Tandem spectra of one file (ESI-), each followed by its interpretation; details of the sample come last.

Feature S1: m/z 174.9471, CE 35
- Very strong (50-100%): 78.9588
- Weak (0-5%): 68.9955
Likely inorganic or metal-containing ion. A better scan would help confirm this. Retention 12.7 min.

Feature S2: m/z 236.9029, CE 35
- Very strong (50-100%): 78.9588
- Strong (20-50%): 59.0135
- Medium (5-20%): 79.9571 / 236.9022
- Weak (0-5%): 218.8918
Likely inorganic or metal-containing ion. Retention 12.7 min.

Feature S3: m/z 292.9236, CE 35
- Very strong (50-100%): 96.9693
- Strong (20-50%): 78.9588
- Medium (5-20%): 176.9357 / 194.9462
Likely inorganic or metal-containing ion. Retention 12.7 min.

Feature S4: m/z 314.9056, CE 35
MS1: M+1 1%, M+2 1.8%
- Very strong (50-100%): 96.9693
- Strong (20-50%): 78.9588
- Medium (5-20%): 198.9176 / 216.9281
Likely inorganic or metal-containing ion. Retention 12.7 min.

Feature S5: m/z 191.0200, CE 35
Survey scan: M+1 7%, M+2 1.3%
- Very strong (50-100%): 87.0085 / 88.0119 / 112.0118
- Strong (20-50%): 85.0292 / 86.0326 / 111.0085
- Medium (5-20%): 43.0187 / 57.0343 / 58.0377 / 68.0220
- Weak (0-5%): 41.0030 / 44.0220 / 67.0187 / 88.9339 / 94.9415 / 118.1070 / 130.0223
The ion is C6H7O7-. Much of the strong signal is not assigned to this ion. Retention 12.7 min.

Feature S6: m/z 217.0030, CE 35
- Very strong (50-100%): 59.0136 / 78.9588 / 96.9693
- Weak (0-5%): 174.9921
Likely inorganic or metal-containing ion. A better scan would help confirm this. The spectrum may be mixed. Retention 12.7 min.

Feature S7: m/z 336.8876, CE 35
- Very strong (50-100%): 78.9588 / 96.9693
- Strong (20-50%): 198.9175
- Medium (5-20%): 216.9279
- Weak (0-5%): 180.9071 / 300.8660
Likely inorganic or metal-containing ion. Retention 12.7 min.

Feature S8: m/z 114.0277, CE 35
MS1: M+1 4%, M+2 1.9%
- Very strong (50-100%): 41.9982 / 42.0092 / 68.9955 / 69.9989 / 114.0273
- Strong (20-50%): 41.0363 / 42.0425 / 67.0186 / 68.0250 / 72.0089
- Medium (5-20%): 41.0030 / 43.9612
No confident formula. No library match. Retention 12.7 min.

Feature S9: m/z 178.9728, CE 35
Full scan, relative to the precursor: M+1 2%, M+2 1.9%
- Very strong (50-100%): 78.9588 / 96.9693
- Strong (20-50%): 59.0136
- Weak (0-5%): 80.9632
Probably not a sample metabolite as such: salt cluster ion, C2H5O6PNa-. Retention 12.7 min.

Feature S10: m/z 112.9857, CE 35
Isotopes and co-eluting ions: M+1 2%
- Very strong (50-100%): 68.9955 [CF3- loss of CO2]
[M-H]- of C2HF3O2, probably Trifluoroacetic acid, O=C(O)C(F)(F)F. Class: Carboxylic acids and derivatives. Retention 12.7 min.
Chance of each structure for C2HF3O2 [M-H]-: Trifluoroacetic acid, O=C(O)C(F)(F)F: 0.82 | something else: 0.18

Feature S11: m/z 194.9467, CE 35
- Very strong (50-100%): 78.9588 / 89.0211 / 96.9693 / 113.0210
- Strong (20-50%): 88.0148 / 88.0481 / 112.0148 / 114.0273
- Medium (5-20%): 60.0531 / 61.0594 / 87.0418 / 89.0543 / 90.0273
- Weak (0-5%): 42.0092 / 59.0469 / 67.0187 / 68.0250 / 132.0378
Likely inorganic or metal-containing ion. A better scan would help confirm this. The spectrum may be mixed. Retention 12.8 min.

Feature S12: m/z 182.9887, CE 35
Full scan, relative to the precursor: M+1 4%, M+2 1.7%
- Very strong (50-100%): 68.9955 [CF3-]
- Strong (20-50%): 112.9853 [C2F3O2- loss of CHF3]
The ion is C3HF6O2-. A better scan would help confirm this. Retention 12.8 min.

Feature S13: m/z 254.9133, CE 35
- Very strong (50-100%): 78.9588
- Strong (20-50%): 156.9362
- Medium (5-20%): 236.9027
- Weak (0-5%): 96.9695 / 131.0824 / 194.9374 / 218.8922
Likely inorganic or metal-containing ion. Retention 12.8 min.

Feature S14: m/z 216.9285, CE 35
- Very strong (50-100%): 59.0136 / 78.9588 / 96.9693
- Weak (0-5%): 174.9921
Likely inorganic or metal-containing ion. A better scan would help confirm this. The spectrum may be mixed. Retention 12.8 min.

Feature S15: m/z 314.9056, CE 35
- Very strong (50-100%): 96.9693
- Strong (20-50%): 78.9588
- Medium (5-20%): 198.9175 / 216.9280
Likely inorganic or metal-containing ion. Retention 12.8 min.

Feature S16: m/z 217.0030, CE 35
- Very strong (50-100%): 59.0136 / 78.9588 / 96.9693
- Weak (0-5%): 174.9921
Likely inorganic or metal-containing ion. A better scan would help confirm this. The spectrum may be mixed. Retention 12.8 min.

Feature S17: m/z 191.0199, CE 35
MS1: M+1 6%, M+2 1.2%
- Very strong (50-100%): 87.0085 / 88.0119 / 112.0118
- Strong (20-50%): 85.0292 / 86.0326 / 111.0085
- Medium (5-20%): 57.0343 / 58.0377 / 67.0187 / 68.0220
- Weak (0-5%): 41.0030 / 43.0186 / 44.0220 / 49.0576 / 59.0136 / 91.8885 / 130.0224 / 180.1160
The ion is C6H7O7-. Much of the strong signal is not assigned to this ion. Retention 12.8 min.

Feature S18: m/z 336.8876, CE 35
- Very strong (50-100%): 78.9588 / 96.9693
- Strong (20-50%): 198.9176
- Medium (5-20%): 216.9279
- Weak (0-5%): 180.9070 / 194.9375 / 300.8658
Likely inorganic or metal-containing ion. Retention 12.8 min.

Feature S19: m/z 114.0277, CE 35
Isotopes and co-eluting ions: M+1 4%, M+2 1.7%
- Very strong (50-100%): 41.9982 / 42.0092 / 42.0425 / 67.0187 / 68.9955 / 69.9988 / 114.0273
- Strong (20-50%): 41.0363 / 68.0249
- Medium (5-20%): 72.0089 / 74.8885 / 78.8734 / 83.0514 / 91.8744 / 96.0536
No confident formula. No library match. Retention 12.8 min.

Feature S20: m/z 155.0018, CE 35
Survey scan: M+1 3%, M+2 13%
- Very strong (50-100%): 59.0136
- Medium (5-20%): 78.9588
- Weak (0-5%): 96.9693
Likely inorganic or metal-containing ion. A better scan would help confirm this. Retention 12.8 min.

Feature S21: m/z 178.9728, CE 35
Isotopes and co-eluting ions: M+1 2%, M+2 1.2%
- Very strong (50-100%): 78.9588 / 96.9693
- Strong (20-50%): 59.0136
Probably not a sample metabolite as such: salt cluster ion, C2H5O6PNa-. Retention 12.8 min.

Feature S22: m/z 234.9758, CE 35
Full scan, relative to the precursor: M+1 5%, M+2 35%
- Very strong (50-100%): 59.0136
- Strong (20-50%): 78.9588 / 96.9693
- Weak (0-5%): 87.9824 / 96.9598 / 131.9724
Fragments with one fitting formula: 59.0136 C2H3O2-. Tentative formulas, best first: C6H4ClN2O6-, score 0.32. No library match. Retention 12.8 min.

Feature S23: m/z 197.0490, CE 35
- Very strong (50-100%): 80.9649 [HO3S-]
- Strong (20-50%): 59.0136 [C2H3O2-]
- Medium (5-20%): 71.0136 [C3H3O2-] / 78.9588 / 89.0211 / 113.0210
- Weak (0-5%): 60.0531 / 76.9698 / 88.0148 / 88.0481 / 91.0253 / 96.9693 / 98.9556 / 98.9735 / 114.0273 / 115.0252 / 116.0316 / 119.0167
Tentative composition C6H13O5S-. The spectrum may be mixed. Retention 12.8 min.

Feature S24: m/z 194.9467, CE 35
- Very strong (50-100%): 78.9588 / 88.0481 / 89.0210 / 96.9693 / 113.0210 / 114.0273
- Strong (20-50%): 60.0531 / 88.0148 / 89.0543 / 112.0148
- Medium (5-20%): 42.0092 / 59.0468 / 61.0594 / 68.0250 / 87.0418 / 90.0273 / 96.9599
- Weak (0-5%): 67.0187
The ion at 96.9693 would be the monomer if this is a proton-bound dimer. Precursor loses H3PO4 to 96.9693. No confident formula. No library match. The spectrum may be mixed. Retention 12.8 min.

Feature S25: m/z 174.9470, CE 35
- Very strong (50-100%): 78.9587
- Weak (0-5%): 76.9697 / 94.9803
Likely inorganic or metal-containing ion. A better scan would help confirm this. Retention 12.8 min.

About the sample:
Organism: Homo sapiens
Acquired on: Thermo Orbitrap Fusion Lumos Tribrid
Preparation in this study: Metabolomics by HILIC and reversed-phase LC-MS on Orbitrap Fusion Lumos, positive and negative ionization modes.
This injection: material: CAR-T cells; method: HILIC negative mode; treatment: rapamycin (mTOR inhibitor); health: leukemia, short-term responder to CD19 CAR T therapy; outcome: Short term responders
Study: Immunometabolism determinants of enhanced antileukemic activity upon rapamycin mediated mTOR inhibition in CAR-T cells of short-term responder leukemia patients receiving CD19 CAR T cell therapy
